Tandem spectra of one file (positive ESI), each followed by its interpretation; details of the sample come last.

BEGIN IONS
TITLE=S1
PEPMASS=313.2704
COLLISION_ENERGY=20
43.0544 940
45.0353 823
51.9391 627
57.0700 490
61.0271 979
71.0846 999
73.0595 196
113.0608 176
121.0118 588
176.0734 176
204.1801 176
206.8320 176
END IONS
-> Ion formula probably C19H37O3+. RT = 26.8 min.
Annotated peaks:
- 71.0846: C5H11+
- 61.0271: C2H5O2+
- 57.0700: C4H9+
- 43.0544: C3H7+

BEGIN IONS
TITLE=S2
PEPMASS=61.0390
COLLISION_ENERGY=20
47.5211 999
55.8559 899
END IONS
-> The ion is CH5N2O+. This scan alone may not settle the call. Much of the strong signal is not assigned to this ion. RT = 26.8 min

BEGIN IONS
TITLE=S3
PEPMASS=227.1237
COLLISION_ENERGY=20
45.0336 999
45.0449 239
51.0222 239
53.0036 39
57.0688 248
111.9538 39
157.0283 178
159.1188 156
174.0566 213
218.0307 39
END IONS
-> By mass alone: 45.0336 C2H5O+. RT = 26.9 min

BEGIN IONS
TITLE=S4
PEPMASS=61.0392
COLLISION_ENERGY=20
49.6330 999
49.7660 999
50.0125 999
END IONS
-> The ion is CH5N2O+. This scan alone may not settle the call. Much of the strong signal is not assigned to this ion. RT = 26.9 min

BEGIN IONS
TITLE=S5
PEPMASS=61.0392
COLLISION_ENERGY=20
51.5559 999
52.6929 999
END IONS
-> The ion is CH5N2O+. This scan alone may not settle the call. Much of the strong signal is not assigned to this ion. RT = 26.9 min

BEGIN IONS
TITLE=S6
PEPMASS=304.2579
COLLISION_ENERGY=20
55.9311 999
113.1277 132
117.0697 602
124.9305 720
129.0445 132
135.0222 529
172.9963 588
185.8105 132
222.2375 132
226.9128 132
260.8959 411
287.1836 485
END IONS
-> Ion formula probably C18H35NNaO+. Another ion of the same compound would help confirm this. Much of the strong signal is not assigned to this ion. RT = 26.9 min

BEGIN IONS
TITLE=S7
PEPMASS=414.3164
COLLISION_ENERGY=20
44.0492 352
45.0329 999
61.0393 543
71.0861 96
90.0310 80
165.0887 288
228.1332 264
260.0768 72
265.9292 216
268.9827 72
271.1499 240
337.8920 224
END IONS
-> Ion formula probably C23H44NO5+. Another ion of the same compound would help confirm this. RT = 26.9 min.
Annotated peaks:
- 45.0329: C2H5O+

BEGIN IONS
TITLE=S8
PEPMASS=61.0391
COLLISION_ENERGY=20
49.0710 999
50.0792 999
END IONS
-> The ion is CH5N2O+. This scan alone may not settle the call. Much of the strong signal is not assigned to this ion. RT = 26.9 min

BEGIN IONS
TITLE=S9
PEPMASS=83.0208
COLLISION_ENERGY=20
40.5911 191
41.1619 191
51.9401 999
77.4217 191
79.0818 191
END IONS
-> The ion is CH4N2NaO+. Another ion of the same compound would help confirm this. Much of the strong signal is not assigned to this ion. RT = 26.9 min

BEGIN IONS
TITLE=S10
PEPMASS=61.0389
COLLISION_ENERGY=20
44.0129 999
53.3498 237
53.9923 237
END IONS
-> [M+H]+ of CH4N2O, probably Urea, NC(N)=O. This scan alone may not settle the call. RT = 26.9 min.
Annotated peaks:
- 44.0129: CH2NO+ (NH3 lost)
Structure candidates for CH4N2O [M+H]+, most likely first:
- 75% Urea, NC(N)=O
- 25% none of these

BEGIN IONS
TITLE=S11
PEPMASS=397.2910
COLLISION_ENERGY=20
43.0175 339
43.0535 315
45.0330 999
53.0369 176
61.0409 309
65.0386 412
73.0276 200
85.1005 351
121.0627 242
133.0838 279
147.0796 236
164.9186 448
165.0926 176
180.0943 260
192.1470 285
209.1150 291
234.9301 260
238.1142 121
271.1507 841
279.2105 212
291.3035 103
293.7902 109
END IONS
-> Ion formula probably C23H41O5+. RT = 26.9 min

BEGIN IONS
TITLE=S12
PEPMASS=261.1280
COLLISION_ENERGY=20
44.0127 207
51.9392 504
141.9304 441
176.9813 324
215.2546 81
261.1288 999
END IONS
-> Ion formula probably C10H22NaO6+. Another ion of the same compound would help confirm this. Much of the strong signal is not assigned to this ion. RT = 26.9 min

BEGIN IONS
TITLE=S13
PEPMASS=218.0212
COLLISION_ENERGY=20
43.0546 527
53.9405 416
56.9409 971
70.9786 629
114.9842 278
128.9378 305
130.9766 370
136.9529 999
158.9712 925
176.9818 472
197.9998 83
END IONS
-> Likely inorganic or metal-containing ion. RT = 26.9 min

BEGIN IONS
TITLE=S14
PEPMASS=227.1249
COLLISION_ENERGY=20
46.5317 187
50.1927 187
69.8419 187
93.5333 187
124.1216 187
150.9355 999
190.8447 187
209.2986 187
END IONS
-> Ion formula probably C12H19O4+. May be an in-source fragment. Much of the strong signal is not assigned to this ion. RT = 27.0 min

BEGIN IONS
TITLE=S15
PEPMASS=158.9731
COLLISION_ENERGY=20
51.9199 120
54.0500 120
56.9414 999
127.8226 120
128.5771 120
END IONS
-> Likely inorganic or metal-containing ion. This scan alone may not settle the call. RT = 27.0 min

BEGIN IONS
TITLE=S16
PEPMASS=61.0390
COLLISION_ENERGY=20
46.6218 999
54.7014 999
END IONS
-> The ion is CH5N2O+. This scan alone may not settle the call. RT = 27.0 min

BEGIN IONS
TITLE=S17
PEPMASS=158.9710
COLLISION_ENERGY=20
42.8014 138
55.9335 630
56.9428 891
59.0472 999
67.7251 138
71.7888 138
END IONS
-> Likely inorganic or metal-containing ion. This scan alone may not settle the call. RT = 27.0 min

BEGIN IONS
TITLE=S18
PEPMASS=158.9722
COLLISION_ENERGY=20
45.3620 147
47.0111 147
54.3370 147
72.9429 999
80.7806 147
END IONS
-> Likely inorganic or metal-containing ion. This scan alone may not settle the call. RT = 27.1 min

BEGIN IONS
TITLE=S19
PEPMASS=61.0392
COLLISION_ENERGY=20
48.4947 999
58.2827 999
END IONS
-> The ion is CH5N2O+. This scan alone may not settle the call. Much of the strong signal is not assigned to this ion. RT = 27.1 min

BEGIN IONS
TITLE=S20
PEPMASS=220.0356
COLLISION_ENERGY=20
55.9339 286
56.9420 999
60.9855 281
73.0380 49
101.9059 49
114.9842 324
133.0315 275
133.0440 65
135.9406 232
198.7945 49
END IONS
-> Likely inorganic or metal-containing ion. RT = 27.1 min

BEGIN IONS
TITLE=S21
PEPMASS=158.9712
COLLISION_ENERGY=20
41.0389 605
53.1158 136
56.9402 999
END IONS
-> Likely inorganic or metal-containing ion. This scan alone may not settle the call. RT = 27.1 min

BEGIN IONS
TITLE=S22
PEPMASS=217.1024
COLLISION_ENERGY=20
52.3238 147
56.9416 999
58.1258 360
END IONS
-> Likely inorganic or metal-containing ion. This scan alone may not settle the call. RT = 27.1 min

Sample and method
Organism or sample type: Homo sapiens
Instrument: Bruker TIMS tof MS
Study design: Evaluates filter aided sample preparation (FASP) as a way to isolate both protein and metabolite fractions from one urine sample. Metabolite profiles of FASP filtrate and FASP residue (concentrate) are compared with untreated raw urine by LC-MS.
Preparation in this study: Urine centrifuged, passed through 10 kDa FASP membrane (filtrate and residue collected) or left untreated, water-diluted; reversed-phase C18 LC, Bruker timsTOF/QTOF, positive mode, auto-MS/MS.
Extract: FASP residue (concentrate)
Material: urine
Sample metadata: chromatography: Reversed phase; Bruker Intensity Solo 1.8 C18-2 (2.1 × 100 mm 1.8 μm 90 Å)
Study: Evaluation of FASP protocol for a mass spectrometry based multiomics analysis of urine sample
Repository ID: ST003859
